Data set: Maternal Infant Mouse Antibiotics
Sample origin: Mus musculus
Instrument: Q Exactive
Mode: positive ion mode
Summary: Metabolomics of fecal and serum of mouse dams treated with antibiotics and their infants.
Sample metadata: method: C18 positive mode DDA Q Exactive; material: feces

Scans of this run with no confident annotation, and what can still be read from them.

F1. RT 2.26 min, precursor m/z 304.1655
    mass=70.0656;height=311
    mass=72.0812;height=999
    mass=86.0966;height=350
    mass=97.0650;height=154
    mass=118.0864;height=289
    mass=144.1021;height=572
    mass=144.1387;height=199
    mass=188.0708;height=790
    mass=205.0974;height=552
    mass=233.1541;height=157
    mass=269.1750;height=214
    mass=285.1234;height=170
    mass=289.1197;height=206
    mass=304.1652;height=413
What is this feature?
Likely Val-trp, CC(C)C(N)C(=O)NC(Cc1c[nH]c2ccccc12)C(=O)O or a close isomer (C16H21N3O3, [M+H]+).
Assigned peaks: 70.0656 C4H8N+; 72.0812 C4H10N+; 86.0966 C5H12N+; 97.0650 C6H9O+; 118.0864 C5H12NO2+; 144.1021 C7H14NO2+; 144.1387 C8H18NO+; 188.0708 C11H10NO2+; 205.0974 C11H13N2O2+ loss of C5H9NO; 233.1541 C15H21O2+ loss of CHN3O; 304.1652 precursor
Possible structures for C16H21N3O3 [M+H]+ (probability): Val-trp, CC(C)C(N)C(=O)NC(Cc1c[nH]c2ccccc12)C(=O)O 0.34; 2-(2-aminopentanoylamino)-3-(1H-indol-3-yl)propanoic acid, CCCC(N)C(=O)NC(Cc1c[nH]c2ccccc12)C(=O)O 0.04; something else 0.62

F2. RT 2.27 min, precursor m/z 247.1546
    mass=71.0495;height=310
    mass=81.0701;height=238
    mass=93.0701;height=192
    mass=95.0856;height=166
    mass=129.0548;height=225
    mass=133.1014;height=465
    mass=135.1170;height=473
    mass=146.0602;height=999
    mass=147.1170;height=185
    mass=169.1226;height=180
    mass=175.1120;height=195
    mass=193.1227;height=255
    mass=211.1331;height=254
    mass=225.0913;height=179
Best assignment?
Tentative composition C12H23O5+.
Assigned peaks: 71.0495 C4H7O+; 81.0701 C6H9+; 93.0701 C7H9+; 95.0856 C7H11+; 129.0548 C6H9O3+; 133.1014 C10H13+; 135.1170 C10H15+; 147.1170 C11H15+; 169.1226 C10H17O2+ loss of C2H6O3; 175.1120 C12H15O+ loss of H8O4; 193.1227 C12H17O2+ loss of 3 H2O; 211.1331 C12H19O3+ loss of 2 H2O

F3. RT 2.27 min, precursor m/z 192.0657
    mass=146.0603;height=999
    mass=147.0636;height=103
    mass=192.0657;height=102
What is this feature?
Tentatively 5-hydroxyindole-3-acetic acid, O=C(O)Cc1c[nH]c2ccc(O)cc12 (C10H9NO3, [M+H]+).
Assigned peaks: 146.0603 C9H8NO+ loss of CH2O2; 192.0657 precursor
Possible structures for C10H9NO3 [M+H]+ (probability): 5-hydroxyindole-3-acetic acid, O=C(O)Cc1c[nH]c2ccc(O)cc12 0.56; (2-oxo-2,3-dihydro-1H-indol-3-yl)acetic acid, O=C(O)CC1C(O)=Nc2ccccc21 0.07; something else 0.37

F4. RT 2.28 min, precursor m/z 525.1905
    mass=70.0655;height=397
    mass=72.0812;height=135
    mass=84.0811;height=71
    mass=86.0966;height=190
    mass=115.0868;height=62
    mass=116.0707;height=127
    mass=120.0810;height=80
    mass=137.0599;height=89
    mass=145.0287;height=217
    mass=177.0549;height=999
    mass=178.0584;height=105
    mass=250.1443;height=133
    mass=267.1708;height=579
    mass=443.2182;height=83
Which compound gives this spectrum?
Low-mass fragments fit 137.0599 C8H9O2+, 120.0810 C8H10N+, 116.0707 C5H10NO2+, 115.0868 C5H11N2O+, 86.0966 C5H12N+, 84.0811 C5H10N+, 72.0812 C4H10N+, 70.0655 C4H8N+. Often a marker: 86.0966 (leucine or isoleucine immonium), 70.0655 (proline immonium); isomers are possible. Ranked ion formulas (unconfirmed): C24H33N2O9S+ (97% of fragment height). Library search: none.

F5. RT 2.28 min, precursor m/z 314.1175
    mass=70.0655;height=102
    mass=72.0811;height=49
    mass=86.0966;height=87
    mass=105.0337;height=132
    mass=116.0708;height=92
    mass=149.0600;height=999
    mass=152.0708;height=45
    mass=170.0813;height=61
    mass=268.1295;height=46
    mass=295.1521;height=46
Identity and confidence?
Ranked ion formulas (unconfirmed): C13H20N3O4S+ (92% of fragment height); C21H16NO2+ (64% of fragment height). Top candidate: [M+H]+ of C13H19N3O4S. If C13H20N3O4S+: assigned ions: 268.1295 C12H18N3O4+, 170.0813 C8H12NO3+, 152.0708 C8H10NO2+, 149.0600 C9H9O2+, 116.0708 C5H10NO2+, 105.0337 C7H5O+, 86.0966 C5H12N+, 72.0811 C4H10N+, 70.0655 C4H8N+. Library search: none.

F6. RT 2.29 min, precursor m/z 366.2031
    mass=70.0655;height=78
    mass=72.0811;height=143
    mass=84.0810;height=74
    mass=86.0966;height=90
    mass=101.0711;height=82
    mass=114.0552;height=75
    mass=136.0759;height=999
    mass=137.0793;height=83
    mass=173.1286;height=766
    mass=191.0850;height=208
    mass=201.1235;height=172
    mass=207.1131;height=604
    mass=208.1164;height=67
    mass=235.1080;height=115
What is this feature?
Likely formula C18H27N3O5 ([M+H]+, ion C18H28N3O5+).
Assigned peaks: 70.0655 C4H8N+; 72.0811 C4H10N+; 84.0810 C5H10N+; 86.0966 C5H12N+; 101.0711 C4H9N2O+; 114.0552 C5H8NO2+; 136.0759 C8H10NO+; 173.1286 C8H17N2O2+; 191.0850 C15H11+; 201.1235 C9H17N2O3+; 207.1131 C11H15N2O2+; 235.1080 C12H15N2O3+
Possible structures for C18H27N3O5 [M+H]+ (probability): Ala-Tyr-Leu, CC(C)CC(NC(=O)C(Cc1ccc(O)cc1)NC(=O)C(C)N)C(=O)O 0.05; Ala-Tyr-Ile, CCC(C)C(NC(=O)C(Cc1ccc(O)cc1)NC(=O)C(C)N)C(=O)O 0.04; Tyr-Ala-Leu, CC(C)CC(NC(=O)C(C)NC(=O)C(N)Cc1ccc(O)cc1)C(=O)O 0.04; something else 0.87

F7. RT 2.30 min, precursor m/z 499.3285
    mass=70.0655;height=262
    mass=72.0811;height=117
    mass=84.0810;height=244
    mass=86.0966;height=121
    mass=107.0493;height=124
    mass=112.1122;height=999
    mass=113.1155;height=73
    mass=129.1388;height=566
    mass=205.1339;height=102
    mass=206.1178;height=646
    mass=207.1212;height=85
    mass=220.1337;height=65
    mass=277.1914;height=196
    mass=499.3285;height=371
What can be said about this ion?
Tentatively O=C(CCc1ccccc1O)NCCCNCCCCNCCCNC(=O)CCc1ccccc1O or a related isomer (C28H42N4O4, [M+H]+). Class: Phenols.
Assigned peaks: 70.0655 C4H8N+; 72.0811 C4H10N+; 84.0810 C5H10N+; 86.0966 C5H12N+; 107.0493 C7H7O+; 112.1122 C7H14N+; 129.1388 C7H17N2+; 205.1339 C12H17N2O+; 206.1178 C12H16NO2+; 220.1337 C13H18NO2+; 277.1914 C16H25N2O2+; 499.3285 precursor
Possible structures for C28H42N4O4 [M+H]+ (probability): O=C(CCc1ccccc1O)NCCCNCCCCNCCCNC(=O)CCc1ccccc1O 0.17; NCCCNCCCCN(CCCNC(=O)CCc1ccc(O)cc1)C(=O)CCc1ccc(O)cc1 (in silico) 0.07; O=C(CCc1ccc(O)cc1)NCCCNCCCCNCCCNC(=O)CCc1ccc(O)cc1 0.04; something else 0.72

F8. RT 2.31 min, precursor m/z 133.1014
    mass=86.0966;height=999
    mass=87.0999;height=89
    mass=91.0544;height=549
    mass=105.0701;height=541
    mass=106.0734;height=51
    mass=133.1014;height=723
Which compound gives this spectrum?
Losses from the precursor: C2H4 to 105.0701, C3H6 to 91.0544. Low-mass fragments fit 105.0701 C8H9+, 91.0544 C7H7+. Often a marker: 91.0544 (benzyl or tropylium); isomers are possible. No confident formula. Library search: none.

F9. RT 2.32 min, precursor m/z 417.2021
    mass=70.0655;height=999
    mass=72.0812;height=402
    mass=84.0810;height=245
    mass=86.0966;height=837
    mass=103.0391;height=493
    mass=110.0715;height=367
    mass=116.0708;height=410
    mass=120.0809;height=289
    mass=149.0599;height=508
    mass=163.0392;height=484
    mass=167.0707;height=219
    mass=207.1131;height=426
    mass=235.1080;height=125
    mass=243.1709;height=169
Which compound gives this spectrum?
Likely formula C22H28N2O6 ([M+H]+, ion C22H29N2O6+). A better scan would help confirm this.
Assigned peaks: 70.0655 C4H8N+; 72.0812 C4H10N+; 84.0810 C5H10N+; 86.0966 C5H12N+; 103.0391 C4H7O3+; 116.0708 C5H10NO2+; 120.0809 C8H10N+; 149.0599 C9H9O2+; 163.0392 C9H7O3+; 167.0707 C9H11O3+; 207.1131 C11H15N2O2+; 235.1080 C12H15N2O3+; 243.1709 C12H23N2O3+
Possible structures for C22H28N2O6 [M+H]+ (probability): O=C(CCc1ccc(O)c(O)c1)NCCCCNC(=O)CCc1ccc(O)c(O)c1 (in silico) 0.16; O=C(CCc1ccc(O)cc1O)NCCCCNC(=O)CCc1ccc(O)cc1O 0.04; something else 0.80

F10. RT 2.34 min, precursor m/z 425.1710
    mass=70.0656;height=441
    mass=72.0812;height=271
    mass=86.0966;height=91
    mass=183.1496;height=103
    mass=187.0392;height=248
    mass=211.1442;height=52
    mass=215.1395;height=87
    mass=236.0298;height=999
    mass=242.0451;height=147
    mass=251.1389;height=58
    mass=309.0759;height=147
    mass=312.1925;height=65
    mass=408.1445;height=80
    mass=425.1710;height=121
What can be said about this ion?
Low-mass fragments fit 86.0966 C5H12N+, 72.0812 C4H10N+, 70.0656 C4H8N+. Often a marker: 70.0656 (proline immonium); isomers are possible. No confident formula. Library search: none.

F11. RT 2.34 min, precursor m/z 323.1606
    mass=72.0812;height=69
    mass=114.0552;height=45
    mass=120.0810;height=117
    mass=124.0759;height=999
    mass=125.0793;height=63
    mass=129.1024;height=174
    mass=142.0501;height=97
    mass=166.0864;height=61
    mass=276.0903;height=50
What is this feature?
Tentative composition C16H23N2O5+. A better scan would help confirm this.
Assigned peaks: 72.0812 C4H10N+; 114.0552 C5H8NO2+; 120.0810 C8H10N+; 124.0759 C7H10NO+; 129.1024 C6H13N2O+; 142.0501 C6H8NO3+; 166.0864 C9H12NO2+

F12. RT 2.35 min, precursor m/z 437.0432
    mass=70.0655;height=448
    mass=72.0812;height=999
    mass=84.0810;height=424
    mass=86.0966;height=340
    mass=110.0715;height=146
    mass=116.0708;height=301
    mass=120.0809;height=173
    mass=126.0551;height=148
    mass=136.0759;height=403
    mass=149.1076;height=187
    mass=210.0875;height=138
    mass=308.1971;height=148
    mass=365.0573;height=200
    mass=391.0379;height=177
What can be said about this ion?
Losses from the precursor: CH2O2 to 391.0379. Low-mass fragments fit 149.1076 C9H13N2+, 136.0759 C8H10NO+, 126.0551 C6H8NO2+, 120.0809 C8H10N+, 116.0708 C5H10NO2+, 110.0715 C5H8N3+, 86.0966 C5H12N+, 84.0810 C5H10N+, 72.0812 C4H10N+, 70.0655 C4H8N+. Often a marker: 136.0759 (tyrosine immonium), 120.0809 (phenylalanine immonium), 86.0966 (leucine or isoleucine immonium); isomers are possible. Ranked ion formulas (unconfirmed): C12H13N4O14+ (89% of fragment height). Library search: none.

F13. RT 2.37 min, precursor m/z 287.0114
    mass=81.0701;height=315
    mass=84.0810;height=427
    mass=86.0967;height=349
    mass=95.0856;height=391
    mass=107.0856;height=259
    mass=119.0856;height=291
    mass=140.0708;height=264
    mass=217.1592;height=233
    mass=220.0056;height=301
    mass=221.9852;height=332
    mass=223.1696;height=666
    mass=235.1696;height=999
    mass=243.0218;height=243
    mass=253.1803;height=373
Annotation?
Losses from the precursor: CO2 to 243.0218. Low-mass fragments fit 86.0967 C5H12N+, 84.0810 C5H10N+, 81.0701 C6H9+. Often a marker: 86.0967 (leucine or isoleucine immonium), 84.0810 (lysine or pipecolate immonium); isomers are possible. No confident formula. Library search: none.

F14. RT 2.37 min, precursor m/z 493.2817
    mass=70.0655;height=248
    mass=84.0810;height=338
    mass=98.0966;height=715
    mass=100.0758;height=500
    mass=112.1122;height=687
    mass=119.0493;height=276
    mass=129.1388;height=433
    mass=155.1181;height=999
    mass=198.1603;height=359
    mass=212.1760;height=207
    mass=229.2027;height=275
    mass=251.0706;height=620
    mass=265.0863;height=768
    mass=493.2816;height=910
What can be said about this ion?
Tentatively O=C1C2c3cc(ccc3OC2c2ccc(O)cc2)C2CC(O)=NCCCN1CCCCNCCCN2 or a related isomer (C28H36N4O4, [M+H]+).
Assigned peaks: 70.0655 C4H8N+; 84.0810 C5H10N+; 98.0966 C6H12N+; 100.0758 C5H10NO+; 112.1122 C7H14N+; 119.0493 C8H7O+; 129.1388 C7H17N2+; 155.1181 C8H15N2O+; 198.1603 C10H20N3O+; 212.1760 C11H22N3O+; 229.2027 C11H25N4O+; 251.0706 C16H11O3+; 265.0863 C17H13O3+; 493.2816 precursor
Possible structures for C28H36N4O4 [M+H]+ (probability): O=C1C2c3cc(ccc3OC2c2ccc(O)cc2)C2CC(O)=NCCCN1CCCCNCCCN2 0.37; O=C1CC2NCCCNCCCCN(CCCN1)C(=O)C=Cc1ccc(O)c(c1)Oc1ccc2cc1 0.06; O=C1CC2NCCCCNCCCN(CCCN1)C(=O)C1c3cc2ccc3OC1c1ccc(O)cc1 0.04; O=C1CC2NCCCNCCCCN(CCCN1)C(=O)C1c3c(cccc32)OC1c1ccc(O)cc1 0.04; something else 0.49

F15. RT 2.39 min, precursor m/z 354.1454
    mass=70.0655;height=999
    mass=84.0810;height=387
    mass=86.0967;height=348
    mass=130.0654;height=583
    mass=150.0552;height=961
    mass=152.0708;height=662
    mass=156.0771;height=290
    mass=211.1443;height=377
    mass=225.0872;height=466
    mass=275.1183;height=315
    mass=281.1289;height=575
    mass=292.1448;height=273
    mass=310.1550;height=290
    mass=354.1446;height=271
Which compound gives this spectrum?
Likely formula C19H19N3O4 ([M+H]+, ion C19H20N3O4+). A better scan would help confirm this.
Assigned peaks: 70.0655 C4H8N+; 84.0810 C5H10N+; 86.0967 C5H12N+; 130.0654 C9H8N+; 150.0552 C8H8NO2+; 152.0708 C8H10NO2+; 156.0771 C6H10N3O2+; 225.0872 C10H13N2O4+; 275.1183 C18H15N2O+ loss of CH5NO3; 281.1289 C17H17N2O2+ loss of C2H3NO2; 292.1448 C18H18N3O+ loss of CH2O3; 310.1550 C18H20N3O2+ loss of CO2; 354.1446 precursor
Possible structures for C19H19N3O4 [M+H]+ (probability): Cc1ncc(CO)c(C2NC(C(=O)O)Cc3c2[nH]c2ccccc32)c1O 0.37; Cc1ncc(CO)c(C=NC(Cc2c[nH]c3ccccc23)C(=O)O)c1O 0.07; O=C(O)C1=CC(=CC=NC(Cc2c[nH]c3ccccc23)C(=O)O)CCN1 0.03; something else 0.53
